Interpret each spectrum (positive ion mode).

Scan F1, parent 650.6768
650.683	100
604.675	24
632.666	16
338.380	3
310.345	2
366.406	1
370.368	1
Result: Likely inorganic or metal-containing ion. Confidence 0.80. Retention time: 10.3 min.

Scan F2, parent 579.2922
301.141	100	C16H22NaO4+
579.292	16	C32H44NaO8+ (precursor)
Result: The ion is C32H44NaO8+. A better scan would help confirm this. Confidence 0.94. Retention time: 10.7 min.

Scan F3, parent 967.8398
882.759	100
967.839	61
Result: Ion formula probably C61H111N2O6+. Another ion of the same compound would help confirm this. Retention time: 10.5 min.

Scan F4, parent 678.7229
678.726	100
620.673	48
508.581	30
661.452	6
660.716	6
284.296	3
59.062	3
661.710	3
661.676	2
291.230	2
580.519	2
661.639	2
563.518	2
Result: Likely inorganic or metal-containing ion. Confidence 0.80. Retention time: 10.0 min.

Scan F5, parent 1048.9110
1048.910	100	C64H122NO9+ (precursor)
1030.900	91	C64H120NO8+
604.601	11	C40H78NO2+
630.619	7	C42H80NO2+
264.268	7	C18H34N+
586.591	4	C40H76NO+
Result: Ion formula probably C64H122NO9+. Class: Sphingolipids. Confidence 0.89. Retention time: 9.9 min.

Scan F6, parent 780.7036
780.704	100	C48H94NO6+ (precursor)
507.439	17	C32H59O4+
509.457	15	C32H61O4+
523.473	11	C33H63O4+
537.492	9
745.612	7
521.446	7	C32H59NO4+•
745.645	7
508.580	7	C35H74N+
521.470	6
535.467	6
535.487	5
745.703	4
389.313	4
495.438	4
481.427	3	C30H57O4+
763.665	3
577.521	3	C37H69O4+
721.476	3
493.427	2	C31H57O4+
563.491	2	C35H65NO4+•
474.331	2
563.505	2	C36H67O4+
762.733	2
549.475	2	C34H63NO4+•
392.298	2
639.584	2
600.566	2
Result: Ion formula probably C48H94NO6+. Class: Glycerolipids. Confidence 0.76. Retention time: 10.0 min.

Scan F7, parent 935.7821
935.779	100	C59H103N2O6+ (precursor)
850.695	10	C54H92NO6+
59.063	4
918.791	2
899.712	1
621.686	1
899.633	1
Result: Ion formula probably C59H103N2O6+. Another ion of the same compound would help confirm this. Confidence 0.77. Retention time: 9.9 min.

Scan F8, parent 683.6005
683.603	100	C42H83O4S+ (precursor)
413.310	27	C24H45O3S+
143.015	12
666.474	8
666.451	5
161.029	4
563.539	4	C37H71O3+
469.520	2
665.454	2
115.024	1
431.309	1
Result: Ion formula probably C42H83O4S+. Another ion of the same compound would help confirm this. Confidence 0.83. Retention time: 10.0 min.

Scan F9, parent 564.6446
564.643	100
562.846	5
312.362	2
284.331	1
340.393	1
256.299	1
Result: Ion formula probably C39H82N+. Retention time: 10.7 min.

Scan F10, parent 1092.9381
1074.927	100	C66H124NO9+
1092.938	31	C66H126NO10+ (precursor)
630.618	15	C42H80NO2+
648.629	13	C42H82NO3+
Result: C66H126NO10+; most likely C66H125NO10 as [M+H]+. No structure assigned. Class: Sphingolipids. Confidence 0.99. Retention time: 10.0 min.
Ranked candidates for C66H125NO10 [M+H]+: 0.15 CCCCCCC=CCCCCCCCCCC(=O)OC1C(OCC(NC(=O)C(O)CCCCCCCCCCCCCCCCCCCCCC)C(O)C=CCCCCCCCCCCCCC)OC(CO)C(O)C1O; 0.85 not listed

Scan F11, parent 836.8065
836.798	100	C53H106NO5+ (precursor)
563.543	96	C37H71O3+
537.525	45	C35H69O3+
565.555	20	C37H73O3+
777.599	15
577.526	13
819.784	11	C53H103O5+
653.613	11
651.547	10
535.504	8
591.557	6
549.496	6
565.508	5
651.520	5
551.510	4
Result: Ion formula probably C53H106NO5+. Retention time: 11.0 min.

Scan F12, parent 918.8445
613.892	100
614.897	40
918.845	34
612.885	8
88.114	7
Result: Ion formula probably C58H112NO6+. A better scan would help confirm this. Much of the strong signal is not assigned to this ion. Retention time: 10.4 min.

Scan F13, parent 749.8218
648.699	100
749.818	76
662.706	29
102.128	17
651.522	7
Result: Low-mass fragments fit 102.128 C6H16N+. Formula candidates: C50H105N2O+, score 0.33. Retention time: 10.3 min.

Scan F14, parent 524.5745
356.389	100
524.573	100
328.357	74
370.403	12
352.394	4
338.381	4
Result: Formula candidates: C35H74NO+, score 0.70. If C35H74NO+: fragments: 370.403 C24H52NO+, 356.389 C23H50NO+, 352.394 C24H50N+, 328.357 C21H46NO+. Retention time: 10.8 min.

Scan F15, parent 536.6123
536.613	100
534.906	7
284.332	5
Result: C37H78N+; most likely C37H78N as [M]+. No structure assigned. Retention time: 10.3 min.

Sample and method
Organism or sample type: Mus musculus
Sample: time: 16 weeks of age; material: dorsal root ganglia; treatment: high-fat diet plus streptozotocin; strain: C57BL/6
Data set: Metabolomics Workbench ST000676 - GNPS - Effect of high fat diet and streptozotocin treatment on neuropathy
